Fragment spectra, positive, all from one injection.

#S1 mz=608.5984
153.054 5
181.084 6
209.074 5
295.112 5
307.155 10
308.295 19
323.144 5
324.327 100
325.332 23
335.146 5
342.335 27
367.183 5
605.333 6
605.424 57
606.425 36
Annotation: C39H78NO3+; most likely C39H77NO3 as [M+H]+. No structure assigned. Eluted at 10.1 min.

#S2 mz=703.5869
197.081 1 [C10H13O4+]
329.159 1
399.201 1
419.313 8 [C24H44NaO4+]
420.316 1
449.362 7
491.405 4 [C29H56NaO4+]
492.412 1
505.423 4
519.438 3
701.549 2
703.586 100 [precursor]
Annotation: Tentative composition C42H80NaO6+. Eluted at 10.1 min.

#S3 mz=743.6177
237.143 4
303.231 5
459.343 23 [C27H48NaO4+]
460.346 5
587.501 10
588.506 11
741.448 7
743.618 100 [precursor]
Annotation: Tentative composition C45H84NaO6+. Eluted at 10.2 min.

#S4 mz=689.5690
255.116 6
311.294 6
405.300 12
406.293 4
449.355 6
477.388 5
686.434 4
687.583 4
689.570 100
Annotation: Tentative composition C41H78NaO6+. This scan alone may not settle the call. Eluted at 10.2 min.

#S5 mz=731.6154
265.113 3
447.342 8 [C26H48NaO4+]
547.471 8
561.485 16 [C34H66NaO4+]
562.489 7
589.511 4
731.617 100 [precursor]
Annotation: Tentative composition C44H84NaO6+. Eluted at 10.5 min.

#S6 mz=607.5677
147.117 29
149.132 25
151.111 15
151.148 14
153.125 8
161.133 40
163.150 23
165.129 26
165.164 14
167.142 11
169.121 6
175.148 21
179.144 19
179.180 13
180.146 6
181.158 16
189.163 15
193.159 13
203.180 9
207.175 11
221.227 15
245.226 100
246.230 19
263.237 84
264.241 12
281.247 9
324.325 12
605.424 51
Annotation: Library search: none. No formula scored well. Low-mass fragments fit 165.164 C12H21+, 161.133 C12H17+, 151.148 C11H19+, 149.132 C11H17+, 147.117 C11H15+. Eluted at 10.5 min.

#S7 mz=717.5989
179.068 2 [C8H12NaO3+]
193.083 1 [C9H14NaO3+]
237.150 1
251.123 1
329.158 1
433.330 4 [C25H46NaO4+]
434.330 1
449.363 2 [C28H49O4+]
463.375 2 [C27H52NaO4+]
464.377 1
505.422 4
519.440 2
547.472 2 [C35H63O4+]
561.489 1 [C36H65O4+]
575.500 1 [C35H68NaO4+]
715.340 1
715.586 2
717.600 100 [precursor]
Annotation: C43H82NaO6+; most likely C43H82O6 as [M+Na]+. No structure assigned. Class: Glycerolipids. Eluted at 10.7 min.

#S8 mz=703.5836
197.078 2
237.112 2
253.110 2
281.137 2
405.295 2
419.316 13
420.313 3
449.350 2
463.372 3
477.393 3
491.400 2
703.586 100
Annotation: Tentative composition C42H80NaO6+. This scan alone may not settle the call. Eluted at 10.8 min.

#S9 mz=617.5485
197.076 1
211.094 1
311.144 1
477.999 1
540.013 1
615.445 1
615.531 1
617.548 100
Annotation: Tentative composition C38H74NaO4+. Eluted at 11.0 min.

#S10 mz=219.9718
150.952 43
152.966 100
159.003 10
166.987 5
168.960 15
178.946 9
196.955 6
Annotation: Reads as inorganic or metal-containing ion. Eluted at 11.4 min.

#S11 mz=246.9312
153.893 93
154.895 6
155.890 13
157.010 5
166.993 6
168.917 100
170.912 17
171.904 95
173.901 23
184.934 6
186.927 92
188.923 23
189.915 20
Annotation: Reads as inorganic or metal-containing ion. Eluted at 11.6 min.

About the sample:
Instrument: maXis
Sample: method: LC-MS/MS, maXis Q-ToF, positive mode; material: synthetic acyl ester mixture with fatty acid C18:0; run type: standard
Study: Synthetic mixtures of acyl esters
